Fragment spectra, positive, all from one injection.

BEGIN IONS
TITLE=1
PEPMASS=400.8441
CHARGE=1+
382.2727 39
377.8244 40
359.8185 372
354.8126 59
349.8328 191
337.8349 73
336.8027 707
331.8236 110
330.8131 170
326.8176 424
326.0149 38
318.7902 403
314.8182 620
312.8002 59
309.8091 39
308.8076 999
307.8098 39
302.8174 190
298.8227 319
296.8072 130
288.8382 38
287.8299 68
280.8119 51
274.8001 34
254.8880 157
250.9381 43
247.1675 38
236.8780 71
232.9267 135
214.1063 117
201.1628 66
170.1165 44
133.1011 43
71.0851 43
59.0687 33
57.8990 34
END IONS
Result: Reads as inorganic or metal-containing ion. RT 12.3 min.

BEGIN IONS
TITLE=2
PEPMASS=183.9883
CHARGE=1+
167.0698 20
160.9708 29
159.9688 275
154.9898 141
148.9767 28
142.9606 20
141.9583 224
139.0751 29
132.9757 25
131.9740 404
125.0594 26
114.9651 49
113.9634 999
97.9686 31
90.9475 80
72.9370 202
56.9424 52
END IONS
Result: Reads as inorganic or metal-containing ion. RT 12.3 min.

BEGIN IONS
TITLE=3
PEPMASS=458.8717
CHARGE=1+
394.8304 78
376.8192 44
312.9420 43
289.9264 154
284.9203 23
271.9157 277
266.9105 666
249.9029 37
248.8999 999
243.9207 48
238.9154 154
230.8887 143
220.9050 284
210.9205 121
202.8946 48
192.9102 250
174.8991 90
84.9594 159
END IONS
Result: Reads as inorganic or metal-containing ion. RT 12.3 min.

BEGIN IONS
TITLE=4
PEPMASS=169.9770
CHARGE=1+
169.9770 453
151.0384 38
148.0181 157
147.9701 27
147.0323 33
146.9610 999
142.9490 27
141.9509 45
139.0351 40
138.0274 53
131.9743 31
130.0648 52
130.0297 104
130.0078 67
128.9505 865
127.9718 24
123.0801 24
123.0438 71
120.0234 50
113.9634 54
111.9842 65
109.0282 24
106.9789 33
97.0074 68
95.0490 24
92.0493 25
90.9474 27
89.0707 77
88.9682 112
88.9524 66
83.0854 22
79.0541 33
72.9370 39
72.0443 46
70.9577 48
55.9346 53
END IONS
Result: Reads as inorganic or metal-containing ion. RT 12.3 min.

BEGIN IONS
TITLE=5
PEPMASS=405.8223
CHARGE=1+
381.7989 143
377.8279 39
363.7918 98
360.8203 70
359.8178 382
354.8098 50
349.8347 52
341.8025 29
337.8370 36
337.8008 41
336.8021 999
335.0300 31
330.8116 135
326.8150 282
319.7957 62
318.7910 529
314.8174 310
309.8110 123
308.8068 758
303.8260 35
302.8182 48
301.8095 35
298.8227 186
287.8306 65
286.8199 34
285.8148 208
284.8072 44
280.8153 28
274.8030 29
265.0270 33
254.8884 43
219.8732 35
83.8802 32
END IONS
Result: Reads as inorganic or metal-containing ion. RT 12.3 min.

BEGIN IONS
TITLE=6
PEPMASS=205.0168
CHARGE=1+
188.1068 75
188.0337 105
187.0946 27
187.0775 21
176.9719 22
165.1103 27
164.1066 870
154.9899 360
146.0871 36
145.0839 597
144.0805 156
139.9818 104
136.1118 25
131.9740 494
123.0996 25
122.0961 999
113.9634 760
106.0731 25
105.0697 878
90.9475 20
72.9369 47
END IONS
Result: Probably not a sample metabolite as such: iron adduct ion, FeC7H9N4+. This scan alone may not settle the call. RT 12.3 min.

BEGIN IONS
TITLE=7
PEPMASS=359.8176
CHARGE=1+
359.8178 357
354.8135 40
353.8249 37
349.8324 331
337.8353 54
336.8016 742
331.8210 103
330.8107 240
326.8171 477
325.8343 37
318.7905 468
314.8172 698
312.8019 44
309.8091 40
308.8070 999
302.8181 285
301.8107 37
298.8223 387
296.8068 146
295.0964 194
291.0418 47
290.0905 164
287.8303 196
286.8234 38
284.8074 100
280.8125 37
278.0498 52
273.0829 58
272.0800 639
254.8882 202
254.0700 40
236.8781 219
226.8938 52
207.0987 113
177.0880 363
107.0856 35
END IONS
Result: Reads as inorganic or metal-containing ion. RT 12.3 min.

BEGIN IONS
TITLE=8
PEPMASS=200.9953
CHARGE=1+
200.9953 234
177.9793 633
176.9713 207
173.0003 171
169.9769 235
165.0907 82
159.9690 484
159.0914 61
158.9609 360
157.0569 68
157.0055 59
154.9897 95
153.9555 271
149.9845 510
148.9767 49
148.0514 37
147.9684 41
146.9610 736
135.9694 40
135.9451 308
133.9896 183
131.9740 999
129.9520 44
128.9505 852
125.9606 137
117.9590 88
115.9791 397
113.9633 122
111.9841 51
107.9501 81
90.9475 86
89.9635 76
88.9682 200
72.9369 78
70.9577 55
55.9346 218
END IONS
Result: Reads as inorganic or metal-containing ion. RT 12.3 min.

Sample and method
Species: Alternaria
Instrument: Q Exactive
This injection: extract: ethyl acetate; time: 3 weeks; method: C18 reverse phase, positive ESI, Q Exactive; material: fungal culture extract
Dataset: Chemical and Genetic Fungal Diversity
